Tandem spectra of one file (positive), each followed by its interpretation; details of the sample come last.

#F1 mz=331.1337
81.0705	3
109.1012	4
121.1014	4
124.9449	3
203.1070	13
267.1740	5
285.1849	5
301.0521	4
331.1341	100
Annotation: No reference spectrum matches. No confident formula. Fragments with one fitting formula: 121.1014 C9H13+, 109.1012 C8H13+, 81.0705 C6H9+. Eluted at 5.9 min.

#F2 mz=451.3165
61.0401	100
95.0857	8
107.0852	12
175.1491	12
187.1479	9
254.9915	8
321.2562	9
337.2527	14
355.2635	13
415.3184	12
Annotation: C25H43N2O5+; most likely C25H42N2O5 as [M+H]+. No structure assigned. Confidence 0.81. Eluted at 5.8 min.
Assigned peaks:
- 95.0857: C7H11+
- 107.0852: C8H11+
- 175.1491: C13H19+
- 187.1479: C14H19+
- 337.2527: C24H33O+ loss of CH10N2O4
- 355.2635: C24H35O2+ loss of CH8N2O3
Possible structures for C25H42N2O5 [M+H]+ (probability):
- CC(CCC(=O)O)C1CCC2C3C(O)CC4CC(NC(N)=O)CCC4(C)C3CC(O)C12C (in silico), p=0.17
- not listed, p=0.83

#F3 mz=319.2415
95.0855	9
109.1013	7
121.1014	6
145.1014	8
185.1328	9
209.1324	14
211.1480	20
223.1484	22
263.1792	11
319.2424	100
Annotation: The ion is C24H31+. This scan alone may not settle the call. Confidence 0.92. Eluted at 5.8 min.
Assigned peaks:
- 95.0855: C7H11+
- 109.1013: C8H13+
- 121.1014: C9H13+ loss of C15H18
- 145.1014: C11H13+ loss of C13H18
- 185.1328: C14H17+ loss of C10H14
- 209.1324: C16H17+ loss of C8H14
- 211.1480: C16H19+ loss of C8H12
- 223.1484: C17H19+ loss of C7H12
- 263.1792: C20H23+ loss of C4H8
- 319.2424: C24H31+ (precursor)

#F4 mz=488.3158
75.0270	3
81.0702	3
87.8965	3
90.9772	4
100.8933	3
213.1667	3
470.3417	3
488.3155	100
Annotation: The ion is C27H47NNaO3S+. This ion alone may not settle the call. Eluted at 6.0 min.

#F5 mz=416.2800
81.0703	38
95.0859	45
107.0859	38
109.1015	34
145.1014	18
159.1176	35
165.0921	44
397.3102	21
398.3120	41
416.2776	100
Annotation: Best ion formula, uncertain: C25H38NO4+. Confidence 0.59. Eluted at 5.8 min.
Assigned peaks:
- 81.0703: C6H9+
- 95.0859: C7H11+
- 107.0859: C8H11+
- 109.1015: C8H13+
- 145.1014: C11H13+
- 159.1176: C12H15+
- 165.0921: C10H13O2+
- 416.2776: C25H38NO4+ (precursor)

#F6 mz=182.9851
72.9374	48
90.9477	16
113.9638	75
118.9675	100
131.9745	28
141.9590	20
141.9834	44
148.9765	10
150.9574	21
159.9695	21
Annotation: Likely inorganic or metal-containing ion. Confidence 0.80. Eluted at 5.9 min.

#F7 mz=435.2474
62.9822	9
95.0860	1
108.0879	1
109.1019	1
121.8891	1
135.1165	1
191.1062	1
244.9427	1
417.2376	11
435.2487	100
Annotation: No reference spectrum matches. No confident formula. Neutral losses: H2O to 417.2376. Fragments with one fitting formula: 135.1165 C10H15+, 109.1019 C8H13+, 95.0860 C7H11+. Eluted at 5.8 min.

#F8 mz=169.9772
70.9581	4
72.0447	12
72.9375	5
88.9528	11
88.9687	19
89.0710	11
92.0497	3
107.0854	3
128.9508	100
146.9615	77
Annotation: Likely inorganic or metal-containing ion. Confidence 0.80. Eluted at 5.7 min.

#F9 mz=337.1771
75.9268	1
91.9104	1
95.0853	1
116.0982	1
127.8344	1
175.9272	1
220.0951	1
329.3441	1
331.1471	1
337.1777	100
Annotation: Best ion formula, uncertain: C18H21N6O+. This scan alone may not settle the call. Eluted at 6.1 min.

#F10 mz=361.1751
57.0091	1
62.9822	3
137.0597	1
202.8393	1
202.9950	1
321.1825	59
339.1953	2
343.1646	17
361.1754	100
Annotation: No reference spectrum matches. Tentative formulas, best first: C19H25N2O5+, score 0.78. The first would be C19H24N2O5 as [M+H]+. Neutral losses: H2O to 343.1646. Eluted at 5.9 min.

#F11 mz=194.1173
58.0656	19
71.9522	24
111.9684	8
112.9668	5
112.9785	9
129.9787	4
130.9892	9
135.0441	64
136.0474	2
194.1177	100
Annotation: C11H16NO2+; most likely C11H16NO2 as [M]+. No structure assigned. Confidence 0.81. Eluted at 5.8 min.
Assigned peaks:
- 58.0656: C3H8N+ loss of C8H8O2
- 135.0441: C8H7O2+ loss of C3H9N
- 194.1177: C11H16NO2+ (precursor)
Possible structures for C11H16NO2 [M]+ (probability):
- (4-carboxyphenyl)methyl-trimethylazanium, C[N+](C)(C)Cc1ccc(C(=O)O)cc1, p=0.48
- (3-carboxyphenyl)methyl-trimethylazanium, C[N+](C)(C)Cc1cccc(C(=O)O)c1, p=0.03
- not listed, p=0.49

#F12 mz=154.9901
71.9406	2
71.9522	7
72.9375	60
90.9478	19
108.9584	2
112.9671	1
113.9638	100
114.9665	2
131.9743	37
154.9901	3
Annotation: Likely inorganic or metal-containing ion. Confidence 0.80. Eluted at 5.6 min.

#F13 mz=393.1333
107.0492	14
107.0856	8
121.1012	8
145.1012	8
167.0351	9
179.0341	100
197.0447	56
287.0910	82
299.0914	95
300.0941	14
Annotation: Tentatively methylphelligrin A, COc1cc2c(c(O)c1Cc1ccccc1O)C(=O)CC(c1ccc(O)cc1)O2 or a related isomer (C23H20O6, [M+H]+). Confidence 0.52. Eluted at 5.6 min.
Assigned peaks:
- 107.0492: C7H7O+
- 107.0856: C8H11+
- 121.1012: C9H13+
- 145.1012: C11H13+
- 179.0341: C9H7O4+
- 197.0447: C9H9O5+ loss of C14H12O
- 287.0910: C16H15O5+ loss of C7H6O
- 299.0914: C17H15O5+ loss of C6H6O
Possible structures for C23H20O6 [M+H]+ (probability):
- COc1cc(O)c(Cc2ccccc2O)c(O)c1C(=O)C=Cc1ccc(O)cc1, p=0.17
- methylphelligrin A, COc1cc2c(c(O)c1Cc1ccccc1O)C(=O)CC(c1ccc(O)cc1)O2, p=0.14
- Methylphelligrin B, COc1cc(O)c2c(c1Cc1ccccc1O)OC(c1ccc(O)cc1)CC2=O, p=0.11
- COc1cc(O)c(Cc2ccccc2O)c2c1C(=O)CC(c1ccc(O)cc1)O2 (in silico), p=0.10
- not listed, p=0.48

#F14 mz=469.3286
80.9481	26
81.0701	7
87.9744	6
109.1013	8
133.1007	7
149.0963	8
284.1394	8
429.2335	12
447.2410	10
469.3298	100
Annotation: Best ion formula, uncertain: C30H45O4+. This scan alone may not settle the call. Eluted at 5.6 min.

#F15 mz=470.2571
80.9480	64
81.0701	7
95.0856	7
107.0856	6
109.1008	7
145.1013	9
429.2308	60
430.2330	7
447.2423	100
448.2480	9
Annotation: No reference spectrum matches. No confident formula. Fragments with one fitting formula: 145.1013 C11H13+, 109.1008 C8H13+, 107.0856 C8H11+, 95.0856 C7H11+, 81.0701 C6H9+. Eluted at 5.8 min.

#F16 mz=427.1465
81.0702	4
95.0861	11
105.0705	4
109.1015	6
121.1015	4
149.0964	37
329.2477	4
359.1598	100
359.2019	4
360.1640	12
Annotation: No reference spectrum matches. Tentative formulas, best first: C26H23N2O2S+, score 0.17. Fragments with one fitting formula: 149.0964 C10H13O+, 109.1015 C8H13+, 95.0861 C7H11+. Eluted at 6.1 min.

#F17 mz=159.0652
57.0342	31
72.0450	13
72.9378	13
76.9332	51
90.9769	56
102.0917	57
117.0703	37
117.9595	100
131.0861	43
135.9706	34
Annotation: Likely inorganic or metal-containing ion. This scan alone may not settle the call. Confidence 0.78. Eluted at 5.6 min.

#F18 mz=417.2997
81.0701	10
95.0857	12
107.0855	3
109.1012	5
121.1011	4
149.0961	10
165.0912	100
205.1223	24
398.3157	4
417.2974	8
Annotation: C26H41O4+; most likely C26H40O4 as [M+H]+. No structure assigned. Confidence 0.72. Eluted at 5.8 min.
Assigned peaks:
- 81.0701: C6H9+
- 95.0857: C7H11+
- 109.1012: C8H13+
- 149.0961: C10H13O+
- 165.0912: C10H13O2+
- 205.1223: C13H17O2+
- 417.2974: C26H41O4+ (precursor)

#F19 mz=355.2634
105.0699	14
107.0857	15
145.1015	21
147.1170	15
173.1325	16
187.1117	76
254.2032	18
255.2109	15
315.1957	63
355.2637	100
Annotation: C24H35O2+; most likely C24H38O4 as [M+H-2H2O]+. No structure assigned. This scan alone may not settle the call. Confidence 0.79. Eluted at 6.0 min.
Assigned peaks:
- 105.0699: C8H9+
- 107.0857: C8H11+
- 145.1015: C11H13+
- 147.1170: C11H15+
- 173.1325: C13H17+ loss of C11H18O2
- 187.1117: C13H15O+ loss of C11H20O
- 254.2032: C19H26+•
- 255.2109: C19H27+ loss of C5H8O2
- 355.2637: C24H35O2+ (precursor)

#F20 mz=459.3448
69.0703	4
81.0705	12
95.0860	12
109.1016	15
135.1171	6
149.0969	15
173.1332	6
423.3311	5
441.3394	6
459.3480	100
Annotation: The ion is C29H47O4+. This scan alone may not settle the call. Confidence 0.92. Eluted at 5.9 min.
Assigned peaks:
- 69.0703: C5H9+
- 81.0705: C6H9+
- 95.0860: C7H11+
- 109.1016: C8H13+
- 135.1171: C10H15+
- 149.0969: C10H13O+
- 173.1332: C13H17+
- 441.3394: C29H45O3+ loss of H2O
- 459.3480: C29H47O4+ (precursor)
Possible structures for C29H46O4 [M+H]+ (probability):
- CC(C)CCCC(C)C1CCC2C3C(=O)C=C4CC(O)(CC(=O)O)CCC4(C)C3CCC12C, p=0.12
- not listed, p=0.88

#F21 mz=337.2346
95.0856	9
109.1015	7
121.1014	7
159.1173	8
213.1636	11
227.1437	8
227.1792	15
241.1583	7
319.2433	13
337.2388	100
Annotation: Best ion formula, uncertain: C20H33O4+. Confidence 0.71. Eluted at 5.6 min.
Assigned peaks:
- 95.0856: C7H11+
- 109.1015: C8H13+
- 121.1014: C9H13+
- 159.1173: C12H15+ loss of C8H18O4
- 227.1792: C17H23+ loss of C3H10O4
- 241.1583: C17H21O+ loss of C3H12O3
- 337.2388: C20H33O4+ (precursor)

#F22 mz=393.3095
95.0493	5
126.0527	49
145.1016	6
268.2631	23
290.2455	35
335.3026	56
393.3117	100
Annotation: [M+Na]+ of C21H42N2O3; probably Myristamidopropyl betaine, CCCCCCCCCCCCCC(=O)NCCC[N+](C)(C)CC(=O)[O-] or a near isomer. Class: Carboxylic acids and derivatives. Confidence 0.74. Eluted at 5.5 min.
Assigned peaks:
- 95.0493: C6H7O+
- 126.0527: C4H9NNaO2+
- 145.1016: C11H13+
- 268.2631: C17H34NO+ loss of C4H8NNaO2
- 290.2455: C17H33NNaO+ loss of C4H9NO2
- 335.3026: C19H40N2NaO+ loss of C2H2O2
- 393.3117: C21H42N2NaO3+ (precursor)
Possible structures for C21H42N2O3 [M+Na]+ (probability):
- Myristamidopropyl betaine, CCCCCCCCCCCCCC(=O)NCCC[N+](C)(C)CC(=O)[O-], p=0.74
- not listed, p=0.26

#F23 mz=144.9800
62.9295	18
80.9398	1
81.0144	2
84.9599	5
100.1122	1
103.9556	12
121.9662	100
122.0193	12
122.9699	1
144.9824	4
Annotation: Likely inorganic or metal-containing ion. Confidence 0.80. Eluted at 6.0 min.

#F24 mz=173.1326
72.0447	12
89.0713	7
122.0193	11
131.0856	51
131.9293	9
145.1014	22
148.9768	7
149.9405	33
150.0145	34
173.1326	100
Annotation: The ion is C13H17+. This scan alone may not settle the call. Eluted at 5.6 min.

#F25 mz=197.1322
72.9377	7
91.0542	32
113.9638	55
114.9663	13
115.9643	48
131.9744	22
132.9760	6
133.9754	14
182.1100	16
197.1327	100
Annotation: Best ion formula, uncertain: C15H17+. This scan alone may not settle the call. Some main peaks are unassigned, so the spectrum may be mixed. Eluted at 5.9 min.

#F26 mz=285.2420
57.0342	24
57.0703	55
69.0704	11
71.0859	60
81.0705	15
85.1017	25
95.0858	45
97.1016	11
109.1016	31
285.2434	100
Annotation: C17H33O3+; most likely C17H34O4 as [M+H-H2O]+. No structure assigned. Class: Glycerolipids. Confidence 0.85. Eluted at 6.0 min.
Assigned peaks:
- 57.0342: C3H5O+
- 57.0703: C4H9+
- 69.0704: C5H9+
- 71.0859: C5H11+
- 81.0705: C6H9+
- 85.1017: C6H13+
- 95.0858: C7H11+ loss of C10H22O3
- 97.1016: C7H13+ loss of C10H20O3
- 109.1016: C8H13+ loss of C9H20O3
- 285.2434: C17H33O3+ (precursor)

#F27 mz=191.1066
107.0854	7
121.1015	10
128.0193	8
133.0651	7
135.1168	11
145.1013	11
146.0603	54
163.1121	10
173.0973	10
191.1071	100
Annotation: The ion is C12H15O2+. Confidence 0.95. Eluted at 5.9 min.
Assigned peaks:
- 107.0854: C8H11+ loss of C4H4O2
- 121.1015: C9H13+ loss of C3H2O2
- 133.0651: C9H9O+ loss of C3H6O
- 135.1168: C10H15+ loss of C2O2
- 145.1013: C11H13+ loss of CH2O2
- 163.1121: C11H15O+ loss of CO
- 173.0973: C12H13O+ loss of H2O
- 191.1071: C12H15O2+ (precursor)

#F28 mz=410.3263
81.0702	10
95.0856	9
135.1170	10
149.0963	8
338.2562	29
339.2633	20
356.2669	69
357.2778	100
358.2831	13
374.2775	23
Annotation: [M+NH4]+ of C24H40O4; probably Deoxycholic acid, CC(CCC(=O)O)C1CCC2C3CCC4CC(O)CCC4(C)C3CC(O)C12C or a near isomer. Some main peaks are unassigned, so the spectrum may be mixed. Eluted at 5.8 min.

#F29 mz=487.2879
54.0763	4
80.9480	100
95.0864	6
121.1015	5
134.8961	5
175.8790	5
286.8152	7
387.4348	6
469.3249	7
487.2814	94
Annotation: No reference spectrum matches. No confident formula. Fragments with one fitting formula: 121.1015 C9H13+, 95.0864 C7H11+. Eluted at 6.0 min.

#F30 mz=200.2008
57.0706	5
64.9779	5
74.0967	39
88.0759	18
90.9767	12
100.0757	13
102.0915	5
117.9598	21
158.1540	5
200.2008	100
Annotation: C12H26NO+; most likely C12H25NO as [M+H]+. No structure assigned. This scan alone may not settle the call. Confidence 0.90. Eluted at 6.0 min.
Assigned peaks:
- 57.0706: C4H9+ loss of C8H17NO
- 74.0967: C4H12N+ loss of C8H14O
- 88.0759: C4H10NO+ loss of C8H16
- 100.0757: C5H10NO+ loss of C7H16
- 102.0915: C5H12NO+ loss of C7H14
- 158.1540: C9H20NO+ loss of C3H6
- 200.2008: C12H26NO+ (precursor)
Possible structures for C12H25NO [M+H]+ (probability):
- N,N-diethyloctanamide, CCCCCCCC(=O)N(CC)CC, p=0.30
- N-methyl-N-propyloctanamide, CCCCCCCC(=O)N(C)CCC, p=0.07
- Dodecanamide, CCCCCCCCCCCC(N)=O, p=0.03
- not listed, p=0.60

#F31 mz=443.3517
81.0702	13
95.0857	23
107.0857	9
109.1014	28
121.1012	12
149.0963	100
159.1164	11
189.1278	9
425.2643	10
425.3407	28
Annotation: The ion is C29H47O3+. This scan alone may not settle the call. Confidence 0.97. Eluted at 5.9 min.
Assigned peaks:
- 81.0702: C6H9+
- 95.0857: C7H11+
- 107.0857: C8H11+
- 109.1014: C8H13+
- 121.1012: C9H13+
- 149.0963: C10H13O+
- 159.1164: C12H15+
- 189.1278: C13H17O+
- 425.3407: C29H45O2+ loss of H2O

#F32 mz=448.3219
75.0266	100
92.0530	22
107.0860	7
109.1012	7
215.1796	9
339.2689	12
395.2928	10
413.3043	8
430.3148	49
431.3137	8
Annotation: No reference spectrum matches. Tentative formulas, best first: C27H46NO2S+, score 0.09. Fragments with one fitting formula: 109.1012 C8H13+, 107.0860 C8H11+. Eluted at 6.0 min.

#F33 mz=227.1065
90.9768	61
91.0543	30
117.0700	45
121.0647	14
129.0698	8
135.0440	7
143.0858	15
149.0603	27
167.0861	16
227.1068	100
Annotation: The ion is C15H15O2+. Confidence 0.94. Eluted at 5.5 min.
Assigned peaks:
- 91.0543: C7H7+ loss of C8H8O2
- 117.0700: C9H9+ loss of C6H6O2
- 121.0647: C8H9O+ loss of C7H6O
- 129.0698: C10H9+ loss of C5H6O2
- 135.0440: C8H7O2+ loss of C7H8
- 143.0858: C11H11+ loss of C4H4O2
- 149.0603: C9H9O2+ loss of C6H6
- 167.0861: C13H11+ loss of C2H4O2
- 227.1068: C15H15O2+ (precursor)
Possible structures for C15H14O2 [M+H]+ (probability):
- Pinosylvin methyl ether, COc1cc(O)cc(C=Cc2ccccc2)c1, p=0.59
- not listed, p=0.41

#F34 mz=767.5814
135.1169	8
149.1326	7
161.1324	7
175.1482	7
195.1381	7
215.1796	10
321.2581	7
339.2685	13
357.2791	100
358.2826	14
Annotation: Tentatively CC(CCC(=O)OC1CCC2(C)C(CCC3C2CC(O)C2(C)C(C(C)CCC(=O)O)CCC32)C1)C1CCC2C3CCC4CC(O)CCC4(C)C3CC(O)C12C or a related isomer (C48H78O7, [M+H]+). Confidence 0.51. Eluted at 5.8 min.
Assigned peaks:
- 135.1169: C10H15+
- 149.1326: C11H17+
- 161.1324: C12H17+
- 175.1482: C13H19+
- 195.1381: C12H19O2+
- 215.1796: C16H23+
- 321.2581: C24H33+
- 339.2685: C24H35O+
- 357.2791: C24H37O2+

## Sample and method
Source: Rattus norvegicus
MS platform: Q Exactive
Preparation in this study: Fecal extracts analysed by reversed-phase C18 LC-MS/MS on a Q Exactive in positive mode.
Sample metadata: setting: normal light-dark cycle; treatment: control diet; material: feces
Title: ONR Primary - Rat - fecal
Keywords: ONR, Stool, metabolomics, sleep, GNPS
MassIVE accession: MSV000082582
